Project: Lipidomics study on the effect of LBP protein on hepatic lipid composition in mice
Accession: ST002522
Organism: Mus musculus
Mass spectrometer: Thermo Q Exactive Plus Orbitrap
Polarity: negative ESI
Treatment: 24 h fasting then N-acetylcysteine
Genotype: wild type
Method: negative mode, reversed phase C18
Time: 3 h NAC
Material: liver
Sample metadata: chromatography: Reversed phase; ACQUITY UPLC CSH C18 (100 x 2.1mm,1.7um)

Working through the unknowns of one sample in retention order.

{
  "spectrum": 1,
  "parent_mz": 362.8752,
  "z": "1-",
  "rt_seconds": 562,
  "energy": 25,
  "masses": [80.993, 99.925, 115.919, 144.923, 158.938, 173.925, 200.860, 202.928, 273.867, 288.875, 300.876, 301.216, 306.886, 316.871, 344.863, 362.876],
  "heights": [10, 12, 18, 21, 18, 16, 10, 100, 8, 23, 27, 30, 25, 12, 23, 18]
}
Reads as inorganic or metal-containing ion.

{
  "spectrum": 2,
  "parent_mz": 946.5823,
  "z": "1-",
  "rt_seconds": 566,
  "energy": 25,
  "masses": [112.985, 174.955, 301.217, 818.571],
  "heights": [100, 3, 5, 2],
  "annotation": ["C2H2NaO4-", "", "C20H29O2-", ""]
}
Best ion formula, uncertain: C50H86NNaO12P-. This ion alone may not settle the call.

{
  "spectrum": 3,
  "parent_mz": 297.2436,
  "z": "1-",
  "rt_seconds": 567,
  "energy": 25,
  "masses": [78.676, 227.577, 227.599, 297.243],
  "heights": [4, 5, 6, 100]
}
Ion formula C18H33O3-; adduct and structure open. This scan alone may not settle the call.

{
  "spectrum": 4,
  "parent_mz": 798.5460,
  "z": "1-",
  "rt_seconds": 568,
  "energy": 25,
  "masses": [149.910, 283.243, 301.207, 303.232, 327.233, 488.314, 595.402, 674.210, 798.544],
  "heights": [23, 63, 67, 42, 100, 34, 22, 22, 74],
  "annotation": ["", "C21H31-", "", "C20H31O2-", "C22H31O2-", "C25H47NO6P-", "", "", "C47H77NO7P- (precursor)"]
}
Ion C47H77NO7P-, likely [M-H]- of C47H78NO7P; structure open. This scan alone may not settle the call.

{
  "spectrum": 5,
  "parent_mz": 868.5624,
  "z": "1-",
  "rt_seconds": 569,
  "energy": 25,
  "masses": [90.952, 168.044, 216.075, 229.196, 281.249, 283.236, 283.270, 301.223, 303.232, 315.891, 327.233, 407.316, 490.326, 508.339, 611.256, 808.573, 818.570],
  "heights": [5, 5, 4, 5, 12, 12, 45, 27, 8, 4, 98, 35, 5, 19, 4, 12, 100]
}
Best ion formula, uncertain: C48H84ClNO8P-.

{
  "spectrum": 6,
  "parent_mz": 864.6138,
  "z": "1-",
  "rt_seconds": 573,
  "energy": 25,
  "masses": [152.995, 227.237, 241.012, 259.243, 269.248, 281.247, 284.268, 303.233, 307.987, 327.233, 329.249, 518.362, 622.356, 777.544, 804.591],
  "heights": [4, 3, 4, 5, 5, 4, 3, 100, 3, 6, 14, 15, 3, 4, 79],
  "annotation": ["C3H6O5P-", "", "", "C19H31-", "C17H33O2-", "", "", "C20H31O2-", "", "C22H31O2-", "C22H33O2-", "C27H53NO6P-", "", "", "C47H83NO7P- (C2H4O2 lost)"]
}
Tentatively the lipid PC O-40:6 (C48H86NO7P, [M+HCOO]-).

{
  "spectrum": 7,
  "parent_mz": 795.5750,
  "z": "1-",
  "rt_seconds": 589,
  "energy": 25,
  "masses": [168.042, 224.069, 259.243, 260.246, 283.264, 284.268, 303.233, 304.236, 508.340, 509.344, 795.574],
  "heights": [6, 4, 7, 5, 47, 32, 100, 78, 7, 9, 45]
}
[M-H]- of C45H82NO8P; a weak lead is PE-NMe2(18:3(9Z,12Z,15Z)/20:1(11Z)), CCC=CCC=CCC=CCCCCCCCC(=O)OCC(COP(=O)(O)OCCN(C)C)OC(=O)CCCCCCCCCC=CCCCCCCCC or something close to it. Likely class: Glycerophospholipids. The selected precursor is its M+1 isotope peak.

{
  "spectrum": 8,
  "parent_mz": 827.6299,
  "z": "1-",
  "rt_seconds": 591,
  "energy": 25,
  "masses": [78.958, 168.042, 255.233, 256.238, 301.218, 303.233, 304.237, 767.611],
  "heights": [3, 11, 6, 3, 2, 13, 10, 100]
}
Ion formula C46H88N2O8P-; adduct and structure open.

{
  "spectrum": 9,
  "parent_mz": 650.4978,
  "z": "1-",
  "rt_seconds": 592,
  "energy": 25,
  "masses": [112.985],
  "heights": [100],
  "annotation": ["C2F3O2-"]
}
Tentatively the lipid Cer 34:1;O2 (C34H67NO3, [M+CF3COO]-). This ion alone may not settle the call.

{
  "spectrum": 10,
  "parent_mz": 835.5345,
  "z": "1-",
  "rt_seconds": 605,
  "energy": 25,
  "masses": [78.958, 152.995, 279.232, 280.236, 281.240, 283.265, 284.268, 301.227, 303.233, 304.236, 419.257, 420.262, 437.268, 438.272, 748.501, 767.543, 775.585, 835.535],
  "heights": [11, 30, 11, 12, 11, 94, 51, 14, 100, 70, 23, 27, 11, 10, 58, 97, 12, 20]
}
Best ion formula, uncertain: C46H77NO10P-. The selected precursor is its M+1 isotope peak.

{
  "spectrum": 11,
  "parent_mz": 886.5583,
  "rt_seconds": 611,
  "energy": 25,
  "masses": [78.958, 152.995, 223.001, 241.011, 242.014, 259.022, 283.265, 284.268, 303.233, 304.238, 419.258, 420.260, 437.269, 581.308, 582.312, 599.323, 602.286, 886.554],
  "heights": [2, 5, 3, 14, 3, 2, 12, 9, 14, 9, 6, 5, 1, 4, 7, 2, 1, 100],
  "annotation": ["", "", "", "", "", "", "", "", "C20H31O2-", "", "C28H35O3-", "", "C28H37O4-", "", "", "", "C30H46NNaO8P-", "C48H82NNaO10P- (precursor)"]
}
Likely the lipid PE 42:6 (C47H82NO8P, [M-H+HCOONa]-). This ion alone may not settle the call.

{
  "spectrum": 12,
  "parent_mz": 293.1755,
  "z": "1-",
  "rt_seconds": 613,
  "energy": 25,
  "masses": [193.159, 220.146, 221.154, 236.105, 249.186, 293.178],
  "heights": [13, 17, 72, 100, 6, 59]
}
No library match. Candidate ion formulas, none certain: C17H25O4- 0.82. If C17H25O4-: peaks explained: 249.186 C16H25O2-, 221.154 C14H21O2-, 193.159 C13H21O-.

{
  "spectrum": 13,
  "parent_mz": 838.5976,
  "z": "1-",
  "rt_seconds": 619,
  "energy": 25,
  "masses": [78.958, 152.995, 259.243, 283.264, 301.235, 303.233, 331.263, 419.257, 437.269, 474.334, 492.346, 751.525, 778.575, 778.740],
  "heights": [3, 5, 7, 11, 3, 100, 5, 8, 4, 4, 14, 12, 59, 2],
  "annotation": ["", "C3H6O5P-", "C19H31-", "C18H35O2-", "", "C20H31O2-", "", "C21H40O6P-", "", "C25H49NO5P-", "C25H51NO6P-", "", "C45H81NO7P- (C2H4O2 lost)", ""]
}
Ion C47H85NO9P-, likely [M+HCOO]- of C46H84NO7P; structure open. Likely class: Glycerophospholipids.

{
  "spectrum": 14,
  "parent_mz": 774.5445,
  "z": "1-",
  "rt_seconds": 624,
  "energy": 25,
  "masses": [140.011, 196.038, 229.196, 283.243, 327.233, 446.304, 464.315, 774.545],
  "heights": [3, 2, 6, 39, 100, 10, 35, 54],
  "annotation": ["", "", "C17H25-", "C21H31-", "C22H31O2-", "C23H45NO5P-", "C23H47NO6P-", "C45H77NO7P- (precursor)"]
}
Tentatively the lipid PE O-40:7 (C45H78NO7P, [M-H]-).

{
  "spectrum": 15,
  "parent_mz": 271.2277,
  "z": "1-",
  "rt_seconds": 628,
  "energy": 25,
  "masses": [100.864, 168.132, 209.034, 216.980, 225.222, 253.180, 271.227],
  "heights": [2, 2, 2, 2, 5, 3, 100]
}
Best ion formula, uncertain: C16H31O3-.

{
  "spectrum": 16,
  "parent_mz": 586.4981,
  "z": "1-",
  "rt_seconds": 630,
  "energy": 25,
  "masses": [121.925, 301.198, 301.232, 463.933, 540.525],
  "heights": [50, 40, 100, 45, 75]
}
Best ion formula, uncertain: C35H69ClNO3-. This ion alone may not settle the call. Some main peaks are unassigned, so the spectrum may be mixed.

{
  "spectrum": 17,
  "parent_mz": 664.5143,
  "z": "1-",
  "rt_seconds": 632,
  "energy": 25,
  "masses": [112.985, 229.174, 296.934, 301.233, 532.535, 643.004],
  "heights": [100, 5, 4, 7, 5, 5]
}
Reads as inorganic or metal-containing ion.

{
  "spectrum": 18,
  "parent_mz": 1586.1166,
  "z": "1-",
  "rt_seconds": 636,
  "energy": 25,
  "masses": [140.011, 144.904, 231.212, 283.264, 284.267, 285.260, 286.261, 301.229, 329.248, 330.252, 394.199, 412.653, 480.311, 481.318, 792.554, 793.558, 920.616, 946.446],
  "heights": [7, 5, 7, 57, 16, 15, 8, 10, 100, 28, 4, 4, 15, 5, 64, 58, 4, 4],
  "annotation": ["", "", "C17H27-", "C18H35O2-", "", "", "", "C19H29N2O-", "", "", "C17H33NO7P-", "", "", "C27H45O7-", "", "", "", ""]
}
Best ion formula, uncertain: C90H159N2O16P2-. This ion alone may not settle the call.

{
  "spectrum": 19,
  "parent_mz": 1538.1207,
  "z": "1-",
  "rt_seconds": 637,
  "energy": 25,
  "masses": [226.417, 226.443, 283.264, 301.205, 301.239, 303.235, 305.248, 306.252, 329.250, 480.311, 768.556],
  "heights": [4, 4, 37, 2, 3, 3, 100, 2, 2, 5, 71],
  "annotation": ["", "", "C18H35O2-", "", "", "", "C20H33O2-", "", "", "C30H42NO4-", ""]
}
Best ion formula, uncertain: C86H159N2O16P2-. This ion alone may not settle the call.

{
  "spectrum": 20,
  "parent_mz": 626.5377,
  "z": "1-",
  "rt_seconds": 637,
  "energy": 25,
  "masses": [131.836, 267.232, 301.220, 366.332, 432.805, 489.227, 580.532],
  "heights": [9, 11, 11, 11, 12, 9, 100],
  "annotation": ["", "", "", "", "", "", "C36H70NO4- (CH2O2 lost)"]
}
Best ion formula, uncertain: C37H72NO6-.

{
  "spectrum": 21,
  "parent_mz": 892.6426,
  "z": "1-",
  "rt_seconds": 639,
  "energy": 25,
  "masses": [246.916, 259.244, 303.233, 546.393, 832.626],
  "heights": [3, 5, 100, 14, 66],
  "annotation": ["", "C19H31-", "C20H31O2-", "C29H57NO6P-", ""]
}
Tentatively the lipid PC O-42:6 (C50H90NO7P, [M+HCOO]-).

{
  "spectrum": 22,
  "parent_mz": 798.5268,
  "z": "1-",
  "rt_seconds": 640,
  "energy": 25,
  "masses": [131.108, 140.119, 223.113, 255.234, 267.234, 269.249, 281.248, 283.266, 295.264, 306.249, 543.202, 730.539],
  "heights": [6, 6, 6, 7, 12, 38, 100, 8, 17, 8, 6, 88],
  "annotation": ["C7H15O2-", "", "C16H15O-", "", "C17H31O2-", "C17H33O2-", "C18H33O2-", "", "C19H35O2-", "", "", "C40H77NO8P- (CHNaO2 lost)"]
}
Tentatively the lipid PE 35:1 (C40H78NO8P, [M-H+HCOONa]-). This ion alone may not settle the call.

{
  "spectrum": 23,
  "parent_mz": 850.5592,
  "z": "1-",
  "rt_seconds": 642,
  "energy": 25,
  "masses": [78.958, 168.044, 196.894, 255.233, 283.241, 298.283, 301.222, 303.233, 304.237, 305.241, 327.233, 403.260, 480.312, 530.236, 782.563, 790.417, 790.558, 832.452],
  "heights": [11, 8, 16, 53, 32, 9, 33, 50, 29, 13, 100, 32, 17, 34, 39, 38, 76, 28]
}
Ion C47H81NO10P-, likely [M+HCOO]- of C46H80NO8P; structure open. The spectrum may be mixed.

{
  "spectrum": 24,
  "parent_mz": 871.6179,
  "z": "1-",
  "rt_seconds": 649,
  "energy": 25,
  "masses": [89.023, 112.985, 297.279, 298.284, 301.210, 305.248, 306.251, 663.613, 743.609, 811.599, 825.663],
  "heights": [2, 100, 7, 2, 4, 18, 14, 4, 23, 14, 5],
  "annotation": ["", "C2H2NaO4-", "", "", "C13H30N2NaO4-", "C20H33O2-", "", "", "", "", ""]
}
Best ion formula, uncertain: C45H89N2NaO10P-. This ion alone may not settle the call.

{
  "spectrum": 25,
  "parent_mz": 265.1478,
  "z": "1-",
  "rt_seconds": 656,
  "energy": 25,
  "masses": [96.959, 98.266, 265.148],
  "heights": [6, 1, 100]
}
Ion formula C12H25O4S-; adduct and structure open. This scan alone may not settle the call.
